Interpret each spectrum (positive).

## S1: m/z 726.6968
102.1277 999
108.1384 113
188.7894 119
232.0212 120
252.8618 104
267.2842 97
557.4840 96
594.6533 106 C40H84NO+
628.5356 121
695.2186 116
-> Tentative composition C45H92NO5+. Eluted at 9.9 min. Collision energy 21.

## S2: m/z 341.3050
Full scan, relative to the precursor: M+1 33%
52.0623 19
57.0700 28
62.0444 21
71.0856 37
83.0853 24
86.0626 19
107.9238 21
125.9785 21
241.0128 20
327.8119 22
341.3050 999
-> Tentative composition C21H41O3+. Eluted at 9.0 min. Collision energy 21.

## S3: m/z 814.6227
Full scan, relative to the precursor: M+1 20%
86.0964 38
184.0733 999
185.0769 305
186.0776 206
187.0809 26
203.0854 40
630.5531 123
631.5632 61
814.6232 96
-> [M+H]+ of PC 38:3, C46H86NO8P. The selected precursor is its M+2 isotope peak. Eluted at 7.9 min. Collision energy 21.

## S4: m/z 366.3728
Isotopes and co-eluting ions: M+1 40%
138.8948 7
284.2949 106 C18H38NO+ loss of C6H10
366.3730 999 precursor
-> Ion formula C24H48NO+; adduct and structure open. A better scan would help confirm this. Eluted at 6.8 min. Collision energy 21.

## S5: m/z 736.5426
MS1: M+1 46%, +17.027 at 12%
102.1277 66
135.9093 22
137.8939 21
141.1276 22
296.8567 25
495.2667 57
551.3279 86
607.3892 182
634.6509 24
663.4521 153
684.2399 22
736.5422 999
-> Formula candidates: C46H75NO4P+, score 0.48. Eluted at 9.5 min. Collision energy 21.

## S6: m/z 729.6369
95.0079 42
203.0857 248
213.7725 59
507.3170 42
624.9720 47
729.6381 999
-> Ion formula C45H86NaO5+; adduct and structure open. Another ion of the same compound would help confirm this. Eluted at 10.4 min. Collision energy 21.

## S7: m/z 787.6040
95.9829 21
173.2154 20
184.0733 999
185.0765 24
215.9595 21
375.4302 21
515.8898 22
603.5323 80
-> Ion formula C44H85NO8P+; adduct and structure open. Class: Glycerophospholipids. The selected precursor is its M+1 isotope peak. Eluted at 9.7 min. Collision energy 21.

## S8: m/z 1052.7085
253.9077 71
264.2685 999 C18H34N+
445.1651 75 C27H25O6+
530.5287 192
548.5401 989
566.5508 123
666.4836 107
710.5913 99 C42H80NO7+
725.5500 131
726.5586 100
872.6439 79 C48H90NO12+
890.6549 142 C48H92NO13+
1034.6995 634 C54H100NO17+ loss of H2O
1052.7092 550 precursor
-> Likely formula C54H101NO18 ([M+H]+, ion C54H102NO18+). Class: Sphingolipids. Eluted at 6.8 min. Collision energy 21.
Possible structures for C54H101NO18 [M+H]+ (probability): CCCCCCCCCCCCCC=CC(O)C(COC1OC(CO)C(OC2OC(CO)C(OC3OC(CO)C(O)C(O)C3O)C(O)C2O)C(O)C1O)NC(=O)CCCCCCCCCCCCCCCCC 0.09; iGb3Cer d18:1/18:0, CCCCCCCCCCCCCC=CC(O)C(COC1OC(CO)C(OC2OC(CO)C(O)C(OC3OC(CO)C(O)C(O)C3O)C2O)C(O)C1O)NC(=O)CCCCCCCCCCCCCCCCC 0.06; not listed 0.85

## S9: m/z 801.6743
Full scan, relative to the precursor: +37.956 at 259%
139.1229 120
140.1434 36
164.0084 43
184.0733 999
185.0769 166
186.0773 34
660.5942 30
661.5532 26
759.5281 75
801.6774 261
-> A weak lead: SM 41:2;O2, C46H91N2O6P, [M+H]+. The selected precursor is its M+2 isotope peak. Eluted at 8.2 min. Collision energy 21.

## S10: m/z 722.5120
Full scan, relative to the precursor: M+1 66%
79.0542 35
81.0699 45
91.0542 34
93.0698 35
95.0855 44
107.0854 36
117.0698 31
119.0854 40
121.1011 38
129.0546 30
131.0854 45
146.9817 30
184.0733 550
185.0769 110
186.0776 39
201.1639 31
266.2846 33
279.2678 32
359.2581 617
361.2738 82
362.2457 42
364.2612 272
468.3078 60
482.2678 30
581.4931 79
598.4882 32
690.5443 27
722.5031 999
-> Formula candidates: C43H68N3O6+, score 0.16. Mass differences fit C2H8NO4P to 581.4931. Eluted at 7.1 min. Collision energy 21.

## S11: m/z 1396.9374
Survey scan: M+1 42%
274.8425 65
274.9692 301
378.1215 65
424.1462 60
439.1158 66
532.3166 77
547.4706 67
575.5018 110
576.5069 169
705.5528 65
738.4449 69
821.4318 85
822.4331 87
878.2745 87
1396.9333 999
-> Tentative composition C75H138NaO17P2+. The selected precursor is its M+1 isotope peak. Eluted at 9.9 min. Collision energy 21.

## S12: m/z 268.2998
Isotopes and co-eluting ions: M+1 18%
83.0855 7 C6H11+
97.1011 8 C7H13+
268.2996 999 precursor
-> Ion formula C18H38N+; adduct and structure open. A better scan would help confirm this. Eluted at 7.7 min. Collision energy 21.

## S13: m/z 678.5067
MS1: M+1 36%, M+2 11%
184.0732 999 C5H15NO4P+
678.5058 751 precursor
-> Probably PC 28:0, C36H72NO8P, as [M+H]+. Eluted at 6.6 min. Collision energy 21.

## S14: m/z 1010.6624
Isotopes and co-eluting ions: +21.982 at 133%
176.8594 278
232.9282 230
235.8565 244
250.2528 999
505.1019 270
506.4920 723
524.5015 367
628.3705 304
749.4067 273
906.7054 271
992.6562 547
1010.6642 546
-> Tentative composition C51H96NO18+. Eluted at 6.2 min. Collision energy 21.

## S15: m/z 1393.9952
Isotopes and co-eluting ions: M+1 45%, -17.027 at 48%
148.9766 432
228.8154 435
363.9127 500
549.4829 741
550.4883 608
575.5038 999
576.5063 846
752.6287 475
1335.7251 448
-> Tentative composition C75H144NO17P2+. The selected precursor is its M+1 isotope peak. Eluted at 10.2 min. Collision energy 21.

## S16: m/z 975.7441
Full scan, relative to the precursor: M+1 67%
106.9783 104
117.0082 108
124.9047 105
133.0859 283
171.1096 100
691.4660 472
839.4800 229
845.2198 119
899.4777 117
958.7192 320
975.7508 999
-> Mass differences fit NH3 to 958.7192. Eluted at 6.1 min. Collision energy 21.

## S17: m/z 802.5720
120.9662 22
164.0082 61 C2H8NNaO4P+
184.0732 999
413.2661 47
661.5470 44
759.5290 152 C43H77NaO7P+ loss of C2H5N
802.5624 339 precursor
-> Tentative composition C45H82NNaO7P+. Another ion of the same compound would help confirm this. The spectrum may be mixed. Eluted at 8.3 min. Collision energy 21.

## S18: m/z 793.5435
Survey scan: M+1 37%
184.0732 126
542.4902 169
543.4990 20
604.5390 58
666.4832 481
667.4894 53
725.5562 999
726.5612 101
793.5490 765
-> Likely multiply charged ion. Another ion of the same compound would help confirm this. Eluted at 6.8 min. Collision energy 21.

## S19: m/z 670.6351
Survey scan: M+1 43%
102.1277 231
263.8368 84
282.0957 96
629.8298 87
635.5956 999 C41H79O4+ loss of H2O + NH3
-> Tentative composition C41H84NO5+. Eluted at 9.9 min. Collision energy 21.

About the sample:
Sample origin: Homo sapiens; human cytomegalovirus
Instrument: Thermo Orbitrap Exploris 240
Treatment: HCMV infection with phosphonoacetic acid
Strain: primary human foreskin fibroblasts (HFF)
Material: cultured primary fibroblast cells
Time: 72 hours post infection
Method: positive mode, reversed phase C18
Dose: 100 ug/mL
Dataset: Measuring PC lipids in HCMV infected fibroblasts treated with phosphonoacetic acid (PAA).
